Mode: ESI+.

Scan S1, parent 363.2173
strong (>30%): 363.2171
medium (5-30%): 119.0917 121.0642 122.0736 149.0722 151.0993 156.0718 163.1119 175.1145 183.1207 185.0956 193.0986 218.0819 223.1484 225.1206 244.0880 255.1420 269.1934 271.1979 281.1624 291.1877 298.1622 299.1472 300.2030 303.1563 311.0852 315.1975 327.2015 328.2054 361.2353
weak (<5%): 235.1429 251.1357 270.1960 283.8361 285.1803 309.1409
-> Best ion formula, uncertain: C21H31O5+. A better scan would help confirm this. Elutes at 3.1 min.

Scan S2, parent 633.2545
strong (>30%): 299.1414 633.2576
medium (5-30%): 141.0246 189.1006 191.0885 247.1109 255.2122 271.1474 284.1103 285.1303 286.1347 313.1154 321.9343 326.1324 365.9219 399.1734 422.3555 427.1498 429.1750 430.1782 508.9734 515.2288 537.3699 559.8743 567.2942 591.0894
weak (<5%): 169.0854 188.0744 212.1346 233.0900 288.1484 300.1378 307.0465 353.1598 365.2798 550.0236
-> Candidate ion formulas, none certain: C31H46NaO8S2+ 0.09. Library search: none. Elutes at 3.7 min.

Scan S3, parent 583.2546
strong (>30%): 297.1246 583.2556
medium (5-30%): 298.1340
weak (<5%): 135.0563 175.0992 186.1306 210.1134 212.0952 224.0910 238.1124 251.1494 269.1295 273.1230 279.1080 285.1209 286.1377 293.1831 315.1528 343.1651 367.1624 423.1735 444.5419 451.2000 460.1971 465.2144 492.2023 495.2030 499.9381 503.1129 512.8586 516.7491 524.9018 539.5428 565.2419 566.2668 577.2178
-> Likely formula C33H34N4O6 ([M+H]+, ion C33H35N4O6+). Confidence 0.80. Elutes at 3.7 min.
Peak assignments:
  583.2556 C33H35N4O6+ (precursor)
  565.2419 C33H33N4O5+ (H2O lost)
  495.2030 C29H27N4O4+ (C4H8O2 lost)
  460.1971 C30H26N3O2+
  298.1340 C20H16N3+
  286.1377 C12H20N3O5+
  210.1134 C11H16NO3+
Possible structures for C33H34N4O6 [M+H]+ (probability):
  C=CC1=C(C)C(=O)NC1=Cc1[nH]c(Cc2[nH]c3c(c2CCC(=O)O)C(C)C2=C(C=C)C(=O)NC2=C3)c(CCC(=O)O)c1C, p=5%
  COc1cn2c(c(Cc3c4n(cc(OC)c3=O)-c3c(ccnc3CC(C)C)C4O)c1=O)C(=O)c1ccnc(CC(C)C)c1-2 (in silico), p=5%
  none of these, p=90%

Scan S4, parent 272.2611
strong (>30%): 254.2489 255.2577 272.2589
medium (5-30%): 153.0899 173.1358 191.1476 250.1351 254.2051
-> The ion is C16H34NO2+. A better scan would help confirm this. Confidence 0.95. Elutes at 3.7 min.
Peak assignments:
  272.2589 C16H34NO2+ (precursor)
  254.2489 C16H32NO+ (H2O lost)
Possible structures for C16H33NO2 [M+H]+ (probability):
  3-dehydrohexadecasphinganine, CCCCCCCCCCCCCC(=O)C(N)CO, p=14%
  none of these, p=86%

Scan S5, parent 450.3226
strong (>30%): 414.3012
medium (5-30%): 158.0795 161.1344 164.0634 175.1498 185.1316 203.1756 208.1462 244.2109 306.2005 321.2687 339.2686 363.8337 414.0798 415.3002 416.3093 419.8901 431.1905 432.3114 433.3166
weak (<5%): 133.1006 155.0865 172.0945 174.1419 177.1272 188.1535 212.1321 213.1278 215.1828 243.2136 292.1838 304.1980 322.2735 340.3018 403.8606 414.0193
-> Likely formula C26H43NO5 ([M+H]+, ion C26H44NO5+). Class: Steroids and steroid derivatives. Confidence 0.92. Elutes at 3.7 min.
Peak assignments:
  432.3114 C26H42NO4+ (H2O lost)
  414.3012 C26H40NO3+ (2 H2O lost)
  340.3018 C24H38N+
  339.2686 C24H35O+
  243.2136 C18H27+
  213.1278 C15H17O+
  185.1316 C14H17+
  177.1272 C12H17O+
  175.1498 C13H19+
  161.1344 C12H17+
  158.0795 C7H12NO3+
  155.0865 C12H11+
  133.1006 C10H13+
Possible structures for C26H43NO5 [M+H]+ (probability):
  glycodeoxycholic acid, CC(CCC(=O)NCC(=O)O)C1CCC2C3CCC4CC(O)CCC4(C)C3CC(O)C12C, p=30%
  Glycohyodeoxycholic acid, CC(CCC(=O)NCC(=O)O)C1CCC2C3CC(O)C4CC(O)CCC4(C)C3CCC12C, p=7%
  CC(CCC(=O)NCC(=O)O)C1CCC2C3C(O)CC4C(O)CCCC4(C)C3CCC12C, p=3%
  none of these, p=60%

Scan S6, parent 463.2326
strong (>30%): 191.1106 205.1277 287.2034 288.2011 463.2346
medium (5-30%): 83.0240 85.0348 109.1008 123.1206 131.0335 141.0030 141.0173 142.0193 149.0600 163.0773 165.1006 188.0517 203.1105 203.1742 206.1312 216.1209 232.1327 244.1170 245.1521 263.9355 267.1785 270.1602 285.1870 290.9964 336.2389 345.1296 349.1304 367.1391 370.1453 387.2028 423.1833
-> Best ion formula, uncertain: C25H35O8+. A better scan would help confirm this. Confidence 0.77. Elutes at 3.8 min.
Peak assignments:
  463.2346 C25H35O8+ (precursor)
  387.2028 C19H31O8+ (C6H4 lost)
  367.1391 C18H23O8+ (C7H12 lost)
  349.1304 C18H21O7+
  345.1296 C19H21O6+
  287.2034 C19H27O2+
  285.1870 C19H25O2+
  267.1785 C12H27O6+
  245.1521 C16H21O2+
  163.0773 C10H11O2+
  149.0600 C9H9O2+
  141.0173 C6H5O4+
  141.0030 C2H5O7+
  131.0335 C5H7O4+
  109.1008 C8H13+

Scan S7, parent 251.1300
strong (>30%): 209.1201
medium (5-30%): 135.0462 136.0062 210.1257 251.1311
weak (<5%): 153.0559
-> The ion is C14H19O4+. A better scan would help confirm this. Much of the strong signal is not assigned to this ion. Elutes at 3.8 min.

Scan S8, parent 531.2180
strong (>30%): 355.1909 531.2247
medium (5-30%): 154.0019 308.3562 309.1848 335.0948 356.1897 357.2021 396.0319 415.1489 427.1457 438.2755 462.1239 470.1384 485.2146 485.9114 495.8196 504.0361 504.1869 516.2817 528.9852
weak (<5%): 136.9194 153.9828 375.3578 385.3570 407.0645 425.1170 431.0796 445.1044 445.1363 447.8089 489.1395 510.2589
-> The ion is C26H36NaO10+. A better scan would help confirm this. Elutes at 3.8 min.

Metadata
Species: Homo sapiens
Acquired on: maXis
Preparation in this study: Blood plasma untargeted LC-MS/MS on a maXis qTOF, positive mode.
Method: LC-MS/MS positive mode maXis
Clinical group: after antibiotics
Material: blood plasma
Treatment: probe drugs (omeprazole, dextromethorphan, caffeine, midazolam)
Time: 240 min after dosing
Dataset: INN - Drug Metabolism Blood
Accession: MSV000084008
